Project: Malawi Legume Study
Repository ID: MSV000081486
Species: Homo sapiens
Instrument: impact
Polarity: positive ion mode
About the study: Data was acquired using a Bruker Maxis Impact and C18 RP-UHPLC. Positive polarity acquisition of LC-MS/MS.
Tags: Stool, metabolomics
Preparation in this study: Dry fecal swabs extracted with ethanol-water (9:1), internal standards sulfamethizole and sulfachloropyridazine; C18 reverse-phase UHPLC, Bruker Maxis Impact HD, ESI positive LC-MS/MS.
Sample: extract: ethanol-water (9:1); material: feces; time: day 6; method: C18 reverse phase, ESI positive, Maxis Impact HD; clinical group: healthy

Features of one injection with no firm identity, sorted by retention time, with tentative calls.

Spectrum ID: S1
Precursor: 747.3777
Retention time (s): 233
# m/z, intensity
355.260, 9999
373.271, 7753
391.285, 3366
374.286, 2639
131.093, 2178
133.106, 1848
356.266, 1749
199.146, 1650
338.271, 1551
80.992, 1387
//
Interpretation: Ion formula probably C36H59O16+. A better scan would help confirm this.

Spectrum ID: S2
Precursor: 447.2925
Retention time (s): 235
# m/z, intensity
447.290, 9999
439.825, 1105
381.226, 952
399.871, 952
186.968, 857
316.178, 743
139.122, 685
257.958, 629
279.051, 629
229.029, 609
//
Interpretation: Ion formula probably C21H44NaO8+. Another ion of the same compound would help confirm this.

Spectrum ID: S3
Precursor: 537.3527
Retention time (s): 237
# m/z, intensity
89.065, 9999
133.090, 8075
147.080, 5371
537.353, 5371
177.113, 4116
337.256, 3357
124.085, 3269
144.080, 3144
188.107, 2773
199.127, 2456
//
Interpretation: Ion formula probably C29H49N2O7+. A better scan would help confirm this.

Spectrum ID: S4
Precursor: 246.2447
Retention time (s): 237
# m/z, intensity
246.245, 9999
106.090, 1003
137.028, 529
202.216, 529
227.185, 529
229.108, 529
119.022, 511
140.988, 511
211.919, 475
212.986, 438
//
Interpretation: Ion formula probably C14H32NO2+. A better scan would help confirm this.

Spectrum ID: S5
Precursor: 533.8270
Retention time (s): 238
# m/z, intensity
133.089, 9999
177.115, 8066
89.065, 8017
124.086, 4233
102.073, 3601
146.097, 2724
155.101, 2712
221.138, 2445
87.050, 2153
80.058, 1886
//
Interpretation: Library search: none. Formula: undetermined. Low-mass fragments fit 146.097 C10H12N+.

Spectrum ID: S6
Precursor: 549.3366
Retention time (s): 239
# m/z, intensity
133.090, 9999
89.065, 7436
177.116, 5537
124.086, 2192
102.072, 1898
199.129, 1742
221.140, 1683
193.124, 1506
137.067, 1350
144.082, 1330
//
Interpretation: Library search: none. Formula: undetermined. Low-mass fragments fit 144.082 C10H10N+.

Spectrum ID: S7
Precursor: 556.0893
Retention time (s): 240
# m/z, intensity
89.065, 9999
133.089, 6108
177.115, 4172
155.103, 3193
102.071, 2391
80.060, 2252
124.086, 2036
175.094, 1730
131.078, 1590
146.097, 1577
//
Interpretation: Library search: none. Formula: undetermined. Low-mass fragments fit 146.097 C10H12N+.

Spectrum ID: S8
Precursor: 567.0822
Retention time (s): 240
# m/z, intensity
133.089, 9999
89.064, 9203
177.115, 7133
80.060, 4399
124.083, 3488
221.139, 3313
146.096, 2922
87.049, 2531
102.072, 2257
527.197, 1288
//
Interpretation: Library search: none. Formula: undetermined. Low-mass fragments fit 146.096 C10H12N+.

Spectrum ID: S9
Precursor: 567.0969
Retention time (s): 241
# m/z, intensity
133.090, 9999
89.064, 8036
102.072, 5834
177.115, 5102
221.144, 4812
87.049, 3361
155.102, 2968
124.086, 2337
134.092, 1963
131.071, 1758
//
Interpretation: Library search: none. Formula: undetermined.

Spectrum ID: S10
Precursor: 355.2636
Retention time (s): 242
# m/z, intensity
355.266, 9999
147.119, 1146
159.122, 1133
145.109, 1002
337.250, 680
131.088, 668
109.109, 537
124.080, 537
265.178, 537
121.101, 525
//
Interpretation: Ion formula probably C24H35O2+.

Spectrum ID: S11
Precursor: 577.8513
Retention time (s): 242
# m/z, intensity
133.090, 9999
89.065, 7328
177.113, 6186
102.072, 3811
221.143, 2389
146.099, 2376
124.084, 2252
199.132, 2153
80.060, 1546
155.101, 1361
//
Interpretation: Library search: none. Formula: undetermined.

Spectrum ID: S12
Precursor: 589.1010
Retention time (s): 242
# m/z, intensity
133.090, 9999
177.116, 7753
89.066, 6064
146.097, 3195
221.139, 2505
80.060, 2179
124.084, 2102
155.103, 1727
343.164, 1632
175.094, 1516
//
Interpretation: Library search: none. Formula: undetermined. Low-mass fragments fit 146.097 C10H12N+.

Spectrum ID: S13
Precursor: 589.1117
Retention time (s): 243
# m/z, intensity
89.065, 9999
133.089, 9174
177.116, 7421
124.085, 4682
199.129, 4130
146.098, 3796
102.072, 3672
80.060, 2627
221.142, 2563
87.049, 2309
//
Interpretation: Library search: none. Formula: undetermined. Low-mass fragments fit 146.098 C10H12N+.

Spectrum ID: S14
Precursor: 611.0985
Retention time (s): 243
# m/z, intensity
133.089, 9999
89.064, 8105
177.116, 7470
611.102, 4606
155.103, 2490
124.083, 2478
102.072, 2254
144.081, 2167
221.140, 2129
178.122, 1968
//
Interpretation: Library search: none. Formula: undetermined. Low-mass fragments fit 144.081 C10H10N+.

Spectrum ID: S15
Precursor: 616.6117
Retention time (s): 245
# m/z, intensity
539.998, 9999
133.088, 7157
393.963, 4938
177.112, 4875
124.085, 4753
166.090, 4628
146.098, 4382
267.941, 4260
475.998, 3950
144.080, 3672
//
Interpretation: Likely inorganic or metal-containing ion. A better scan would help confirm this.

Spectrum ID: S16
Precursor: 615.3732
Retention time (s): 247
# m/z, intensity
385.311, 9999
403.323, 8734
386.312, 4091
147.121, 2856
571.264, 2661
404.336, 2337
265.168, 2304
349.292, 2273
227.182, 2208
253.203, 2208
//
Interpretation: Ion C32H55O11+, likely [M+H]+ of C32H54O11; structure open. Some main peaks are unassigned, so the spectrum may be mixed.

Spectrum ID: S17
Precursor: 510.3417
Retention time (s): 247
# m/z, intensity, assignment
456.308, 9999, 
337.259, 6318, C17H37O6+
120.071, 2971, 
474.333, 2971, 
89.064, 1863, 
492.340, 1863, 
457.316, 1841, C25H45O7+
319.246, 1662, C17H35O5+
133.093, 1420, 
510.340, 1374, C28H48NO7+ precursor
//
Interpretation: Ion C28H48NO7+, likely [M+H]+ of C28H47NO7; structure open. Class: Steroids and steroid derivatives.
Ranked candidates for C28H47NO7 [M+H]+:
Thr-CA, CC(O)C(NC(=O)CCC(C)C1CCC2C3C(O)CC4CC(O)CCC4(C)C3CC(O)C12C)C(=O)O, p=0.22
CC(CCC(=O)NC(CCO)C(=O)O)C1CCC2C3C(O)CC4CC(O)CCC4(C)C3CC(O)C12C (in silico), p=0.11
none of these, p=0.67

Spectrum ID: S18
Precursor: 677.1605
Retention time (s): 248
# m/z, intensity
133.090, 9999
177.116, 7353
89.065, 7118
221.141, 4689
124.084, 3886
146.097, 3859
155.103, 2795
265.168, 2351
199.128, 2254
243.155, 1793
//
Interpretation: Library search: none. Formula: undetermined. Low-mass fragments fit 146.097 C10H12N+.

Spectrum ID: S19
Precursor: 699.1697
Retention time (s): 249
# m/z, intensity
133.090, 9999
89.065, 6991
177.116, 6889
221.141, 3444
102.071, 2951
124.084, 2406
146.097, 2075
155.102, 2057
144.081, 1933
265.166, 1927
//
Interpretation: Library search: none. Formula: undetermined. Low-mass fragments fit 146.097 C10H12N+, 144.081 C10H10N+.

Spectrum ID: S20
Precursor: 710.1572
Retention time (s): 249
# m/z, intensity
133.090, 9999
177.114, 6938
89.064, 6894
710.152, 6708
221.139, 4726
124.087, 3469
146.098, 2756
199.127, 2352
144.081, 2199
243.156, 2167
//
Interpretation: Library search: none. Formula: undetermined. Low-mass fragments fit 144.081 C10H10N+.

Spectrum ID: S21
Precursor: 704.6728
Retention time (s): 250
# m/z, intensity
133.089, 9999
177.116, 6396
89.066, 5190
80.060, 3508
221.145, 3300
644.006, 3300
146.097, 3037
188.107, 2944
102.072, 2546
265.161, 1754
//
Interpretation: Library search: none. Formula: undetermined. Low-mass fragments fit 146.097 C10H12N+.

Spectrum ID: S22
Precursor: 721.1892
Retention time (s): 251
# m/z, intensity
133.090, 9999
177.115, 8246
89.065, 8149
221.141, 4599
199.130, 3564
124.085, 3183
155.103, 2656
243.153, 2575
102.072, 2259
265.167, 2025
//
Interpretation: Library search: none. Formula: undetermined.

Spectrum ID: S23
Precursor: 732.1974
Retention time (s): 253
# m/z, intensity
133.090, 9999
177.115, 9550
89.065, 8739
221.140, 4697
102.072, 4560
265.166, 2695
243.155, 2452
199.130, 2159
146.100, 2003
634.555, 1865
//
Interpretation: Ion formula probably C37H34NO15+. A better scan would help confirm this.

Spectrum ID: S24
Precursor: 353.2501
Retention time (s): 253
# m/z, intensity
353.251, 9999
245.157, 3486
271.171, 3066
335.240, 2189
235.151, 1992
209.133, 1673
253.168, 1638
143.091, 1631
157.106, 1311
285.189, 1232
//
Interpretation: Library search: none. Tentative formulas, best first: C21H37O2S+ 0.78. If C21H37O2S+: fragments: 335.240 C21H35OS+, 285.189 C16H29O2S+, 271.171 C15H27O2S+, 245.157 C13H25O2S+, 235.151 C15H23S+. Precursor loses H2O to 335.240, C5H8 to 285.189.

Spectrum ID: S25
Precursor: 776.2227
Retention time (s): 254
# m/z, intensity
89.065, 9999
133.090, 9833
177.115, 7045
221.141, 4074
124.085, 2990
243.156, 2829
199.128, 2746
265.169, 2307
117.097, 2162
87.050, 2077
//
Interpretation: Ion formula probably C32H42NO21+. A better scan would help confirm this. Some main peaks are unassigned, so the spectrum may be mixed.

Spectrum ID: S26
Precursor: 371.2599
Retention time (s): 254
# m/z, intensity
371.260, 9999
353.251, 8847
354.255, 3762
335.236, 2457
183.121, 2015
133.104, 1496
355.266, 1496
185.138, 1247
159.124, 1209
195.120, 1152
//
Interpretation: Ion formula C24H35O3+; adduct and structure open.

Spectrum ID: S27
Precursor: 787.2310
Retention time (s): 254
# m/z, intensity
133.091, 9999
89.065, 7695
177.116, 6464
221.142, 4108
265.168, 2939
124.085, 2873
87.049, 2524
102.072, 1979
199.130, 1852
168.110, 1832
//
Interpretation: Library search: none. Formula: undetermined.

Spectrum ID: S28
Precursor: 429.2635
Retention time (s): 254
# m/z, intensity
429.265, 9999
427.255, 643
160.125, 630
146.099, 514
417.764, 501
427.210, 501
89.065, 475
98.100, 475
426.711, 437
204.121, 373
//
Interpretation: Ion formula probably C24H38NaO5+. A better scan would help confirm this.

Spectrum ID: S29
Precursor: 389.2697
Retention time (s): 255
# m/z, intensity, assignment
353.250, 9999, C24H33O2+
389.269, 6801, C24H37O4+ precursor
371.259, 5771, C24H35O3+
335.236, 2790, C24H31O+
354.251, 2158, 
271.172, 2118, 
245.154, 1489, C16H21O2+
193.126, 1311, 
372.259, 1092, 
317.225, 1016, C24H29+
//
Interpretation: Likely 7-Ketodeoxycholic acid, CC(CCC(=O)O)C1CCC2C3C(=O)CC4CC(O)CCC4(C)C3CC(O)C12C (C24H38O5, [M+H-H2O]+).
Ranked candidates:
7-Ketodeoxycholic acid, CC(CCC(=O)O)C1CCC2C3C(=O)CC4CC(O)CCC4(C)C3CC(O)C12C as [M+H-H2O]+, p=0.70
CC(CCC(=O)O)C1CCC2C3=CCC4CC(O)CCC4(C)C3=CC(O)C21C as [M+H]+, p=0.04
none of these, p=0.26

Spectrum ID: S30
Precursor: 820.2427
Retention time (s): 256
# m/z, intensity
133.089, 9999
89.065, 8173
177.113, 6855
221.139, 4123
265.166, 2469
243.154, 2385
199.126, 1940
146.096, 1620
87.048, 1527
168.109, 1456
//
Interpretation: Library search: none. Formula: undetermined. Low-mass fragments fit 146.096 C10H12N+.

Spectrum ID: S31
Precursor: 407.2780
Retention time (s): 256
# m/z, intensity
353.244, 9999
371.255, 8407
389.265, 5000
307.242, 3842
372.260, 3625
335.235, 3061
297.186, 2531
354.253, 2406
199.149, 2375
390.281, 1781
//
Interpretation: Ion formula C24H39O5+; adduct and structure open. A better scan would help confirm this.

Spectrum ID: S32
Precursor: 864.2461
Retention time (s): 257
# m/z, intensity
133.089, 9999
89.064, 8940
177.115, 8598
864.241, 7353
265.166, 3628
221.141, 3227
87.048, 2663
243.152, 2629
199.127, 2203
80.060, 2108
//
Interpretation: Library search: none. Formula: undetermined.

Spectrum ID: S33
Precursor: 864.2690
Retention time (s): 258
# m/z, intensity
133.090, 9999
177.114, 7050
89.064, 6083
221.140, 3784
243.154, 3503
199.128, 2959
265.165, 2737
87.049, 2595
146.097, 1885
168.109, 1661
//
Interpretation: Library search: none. Formula: undetermined. Low-mass fragments fit 146.097 C10H12N+.

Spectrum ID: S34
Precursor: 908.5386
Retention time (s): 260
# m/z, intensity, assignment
89.064, 9999, 
133.089, 9794, 
177.113, 5537, C8H17O4+
221.138, 3806, C10H21O5+
265.166, 2849, C12H25O6+
124.084, 2761, 
243.151, 2187, 
199.127, 1841, 
146.097, 1723, C10H12N+
353.219, 1590, C16H33O8+
//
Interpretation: Ion formula probably C48H78NO15+. A better scan would help confirm this.
